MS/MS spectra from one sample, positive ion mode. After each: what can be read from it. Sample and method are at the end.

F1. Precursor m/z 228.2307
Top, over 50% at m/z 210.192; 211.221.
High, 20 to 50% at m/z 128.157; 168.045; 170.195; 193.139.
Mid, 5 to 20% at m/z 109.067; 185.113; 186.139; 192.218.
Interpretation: Best ion formula, uncertain: C14H30NO+. Much of the strong signal is not assigned to this ion. tR 43.3 min.

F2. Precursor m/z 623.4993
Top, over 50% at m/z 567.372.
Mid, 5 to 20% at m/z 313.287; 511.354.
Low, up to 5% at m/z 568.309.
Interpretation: Composition C41H67O4+; not identified further. A better scan would help confirm this. Much of the strong signal is not assigned to this ion. tR 43.4 min.

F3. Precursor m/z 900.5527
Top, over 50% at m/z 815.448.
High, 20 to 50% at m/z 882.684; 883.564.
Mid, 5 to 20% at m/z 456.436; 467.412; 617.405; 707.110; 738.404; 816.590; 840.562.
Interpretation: Best ion formula, uncertain: C47H83NO13P+. This ion alone may not settle the call. tR 43.4 min.

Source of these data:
Organism or sample type: Homo sapiens
MS platform: LTQ Orbitrap Velos
Sample metadata: material: Calu-3 2B4 cells; method: lipidomics, positive mode; treatment: MERS-CoV delta16 mutant infection; time: 24 hours
Dataset: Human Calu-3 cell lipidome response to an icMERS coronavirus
